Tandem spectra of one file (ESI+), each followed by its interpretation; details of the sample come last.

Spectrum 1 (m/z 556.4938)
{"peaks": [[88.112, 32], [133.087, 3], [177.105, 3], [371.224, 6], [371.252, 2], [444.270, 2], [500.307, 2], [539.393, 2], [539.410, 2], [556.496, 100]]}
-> Ranked ion formulas (unconfirmed): C33H66NO5+ (36% of fragment height). Fragments with one fitting formula: 88.112 C5H14N+. RT 5.7 min.

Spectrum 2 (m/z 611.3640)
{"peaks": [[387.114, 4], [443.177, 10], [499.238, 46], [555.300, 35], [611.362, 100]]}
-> Ion formula probably C40H52O3P+. Class: Benzene and substituted derivatives. Confidence 0.66. RT 5.9 min.
Peaks: m/z 611.362 C40H52O3P+ precursor; m/z 555.300 C36H44O3P+ loss of C4H8; m/z 499.238 C32H36O3P+; m/z 443.177 C28H28O3P+; m/z 387.114 C24H20O3P+
Structure candidates for C40H51O3P [M+H]+, most likely first: CC(C)(C)c1ccc(OP(Oc2ccc(-c3ccccc3)cc2)Oc2ccc(C(C)(C)C)cc2C(C)(C)C)c(C(C)(C)C)c1 (in silico), p=0.10; none of these, p=0.90

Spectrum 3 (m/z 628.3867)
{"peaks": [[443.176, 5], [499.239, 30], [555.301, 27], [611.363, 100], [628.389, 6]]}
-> Ranked ion formulas (unconfirmed): C29H58NO13+ (100% of fragment height); C39H51FN3O3+ (100% of fragment height). Neutral losses: NH3 to 611.363. RT 5.9 min.

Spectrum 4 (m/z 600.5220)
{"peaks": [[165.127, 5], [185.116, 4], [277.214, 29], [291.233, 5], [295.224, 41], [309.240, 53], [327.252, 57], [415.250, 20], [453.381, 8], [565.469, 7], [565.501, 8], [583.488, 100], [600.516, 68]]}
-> C35H70NO6+; most likely C35H66O6 as [M+NH4]+. No structure assigned. Confidence 0.73. RT 6.0 min.
Peaks: m/z 600.516 C35H70NO6+ precursor; m/z 583.488 C35H67O6+ loss of NH3; m/z 327.252 C19H35O4+; m/z 309.240 C19H33O3+; m/z 295.224 C18H31O3+; m/z 291.233 C19H31O2+; m/z 277.214 C18H29O2+; m/z 185.116 C10H17O3+; m/z 165.127 C11H17O+

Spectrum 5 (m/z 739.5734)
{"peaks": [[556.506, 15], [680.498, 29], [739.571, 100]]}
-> C40H81N2NaO6P+; most likely C40H81N2O6P as [M+Na]+. No structure assigned. Class: Sphingolipids. Confidence 0.89. RT 6.1 min.
Peaks: m/z 739.571 C40H81N2NaO6P+ precursor; m/z 680.498 C37H72NNaO6P+ loss of C3H9N

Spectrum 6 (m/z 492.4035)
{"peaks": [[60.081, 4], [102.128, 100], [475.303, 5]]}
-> Ranked ion formulas (unconfirmed): C30H54NO4+ (58% of fragment height). Fragments with one fitting formula: 102.128 C6H16N+. RT 6.5 min.

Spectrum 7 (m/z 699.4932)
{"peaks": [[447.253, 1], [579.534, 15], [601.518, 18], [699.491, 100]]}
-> A weak lead: PA 34:0, C37H73O8P, [M+Na]+. This scan alone may not settle the call. Confidence 0.66. RT 6.7 min.
Peaks: m/z 699.491 C37H73NaO8P+ precursor; m/z 601.518 C37H70NaO4+ loss of H3PO4; m/z 579.534 C35H72NaO4+; m/z 447.253 C22H40O7P+

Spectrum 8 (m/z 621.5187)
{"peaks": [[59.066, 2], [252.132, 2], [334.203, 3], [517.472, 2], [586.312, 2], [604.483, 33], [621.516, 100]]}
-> Ion formula probably C37H69N2O5+. This ion alone may not settle the call. RT 6.7 min.

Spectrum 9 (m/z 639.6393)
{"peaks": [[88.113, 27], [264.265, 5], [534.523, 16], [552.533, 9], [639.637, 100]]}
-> Ranked ion formulas (unconfirmed): C40H83N2O3+ (56% of fragment height). Fragments with one fitting formula: 88.113 C5H14N+. RT 7.1 min.

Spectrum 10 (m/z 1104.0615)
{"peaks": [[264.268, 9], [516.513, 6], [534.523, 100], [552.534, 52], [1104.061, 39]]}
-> Ion formula probably C70H139N2O6+. Much of the strong signal is not assigned to this ion. RT 7.2 min.

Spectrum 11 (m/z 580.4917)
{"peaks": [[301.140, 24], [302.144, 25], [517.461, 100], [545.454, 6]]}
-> Ion formula probably C35H66NO5+. Confidence 0.58. RT 7.3 min.
Peaks: m/z 545.454 C35H61O4+ loss of H2O + NH3; m/z 517.461 C34H61O3+ loss of CH5NO2

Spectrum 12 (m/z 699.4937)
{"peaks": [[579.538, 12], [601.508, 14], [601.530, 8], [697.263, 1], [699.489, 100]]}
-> The ion is C37H73NaO8P+. This scan alone may not settle the call. RT 7.4 min.

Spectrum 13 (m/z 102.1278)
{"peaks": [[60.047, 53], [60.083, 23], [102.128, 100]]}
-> Ion formula probably C6H16N+. RT 7.5 min.

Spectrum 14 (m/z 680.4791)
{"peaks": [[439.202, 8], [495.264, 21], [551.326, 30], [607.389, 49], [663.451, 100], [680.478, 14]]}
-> Likely Tris(2,4-di-tert-butylphenyl)phosphate, CC(C)(C)c1ccc(OP(=O)(Oc2ccc(C(C)(C)C)cc2C(C)(C)C)Oc2ccc(C(C)(C)C)cc2C(C)(C)C)c(C(C)(C)C)c1 (C42H63O4P, [M+NH4]+). Confidence 0.73. RT 7.6 min.
Peaks: m/z 680.478 C42H67NO4P+ precursor; m/z 663.451 C42H64O4P+ loss of NH3; m/z 607.389 C38H56O4P+ loss of C4H11N; m/z 551.326 C34H48O4P+; m/z 495.264 C30H40O4P+; m/z 439.202 C26H32O4P+
Structure candidates for C42H63O4P [M+NH4]+, most likely first: Tris(2,4-di-tert-butylphenyl)phosphate, CC(C)(C)c1ccc(OP(=O)(Oc2ccc(C(C)(C)C)cc2C(C)(C)C)Oc2ccc(C(C)(C)C)cc2C(C)(C)C)c(C(C)(C)C)c1, p=0.73; tris(3,5-ditert-butylphenyl) phosphate, CC(C)(C)c1cc(OP(=O)(Oc2cc(C(C)(C)C)cc(C(C)(C)C)c2)Oc2cc(C(C)(C)C)cc(C(C)(C)C)c2)cc(C(C)(C)C)c1, p=0.04; none of these, p=0.23

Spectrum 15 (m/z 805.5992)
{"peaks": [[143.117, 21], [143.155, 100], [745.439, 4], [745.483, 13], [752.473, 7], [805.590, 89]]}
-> Ion formula probably C46H86KO8+. This ion alone may not settle the call. Much of the strong signal is not assigned to this ion. RT 7.6 min.

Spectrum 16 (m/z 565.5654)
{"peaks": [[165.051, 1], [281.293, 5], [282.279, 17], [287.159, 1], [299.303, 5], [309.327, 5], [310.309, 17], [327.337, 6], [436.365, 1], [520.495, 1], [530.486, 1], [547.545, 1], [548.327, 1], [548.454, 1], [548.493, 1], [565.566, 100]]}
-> [M+H]+ of C36H72N2O2; probably N-[2-(hexadecanoylamino)ethyl]octadecanamide, CCCCCCCCCCCCCCCCCC(=O)NCCNC(=O)CCCCCCCCCCCCCCC or a near isomer. Confidence 0.72. RT 7.7 min.
Peaks: m/z 565.566 C36H73N2O2+ precursor; m/z 327.337 C20H43N2O+; m/z 310.309 C20H40NO+; m/z 309.327 C20H41N2+; m/z 299.303 C18H39N2O+; m/z 282.279 C18H36NO+; m/z 281.293 C18H37N2+
Structure candidates for C36H72N2O2 [M+H]+, most likely first: N-[2-(hexadecanoylamino)ethyl]octadecanamide, CCCCCCCCCCCCCCCCCC(=O)NCCNC(=O)CCCCCCCCCCCCCCC, p=0.72; none of these, p=0.28

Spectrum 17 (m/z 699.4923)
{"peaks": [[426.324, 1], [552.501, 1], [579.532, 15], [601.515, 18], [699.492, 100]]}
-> Likely the lipid PA 34:0 (C37H73O8P, [M+Na]+). Confidence 0.87. RT 7.9 min.
Peaks: m/z 699.492 C37H73NaO8P+ precursor; m/z 601.515 C37H70NaO4+ loss of H3PO4; m/z 579.532 C35H72NaO4+

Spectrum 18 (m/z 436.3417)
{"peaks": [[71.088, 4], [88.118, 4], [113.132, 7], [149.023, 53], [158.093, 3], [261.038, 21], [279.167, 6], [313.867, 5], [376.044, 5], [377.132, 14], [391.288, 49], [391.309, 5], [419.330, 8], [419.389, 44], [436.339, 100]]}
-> C26H46NO4+; most likely C26H42O4 as [M+NH4]+. No structure assigned. RT 7.9 min.

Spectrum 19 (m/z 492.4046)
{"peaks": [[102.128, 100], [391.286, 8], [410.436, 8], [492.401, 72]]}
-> Ion formula probably C30H54NO4+. Confidence 0.81. RT 8.0 min.
Peaks: m/z 492.401 C30H54NO4+ precursor; m/z 391.286 C24H39O4+

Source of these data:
Method: positive mode QTOF
Material: lipid standards
Run type: standard
Project: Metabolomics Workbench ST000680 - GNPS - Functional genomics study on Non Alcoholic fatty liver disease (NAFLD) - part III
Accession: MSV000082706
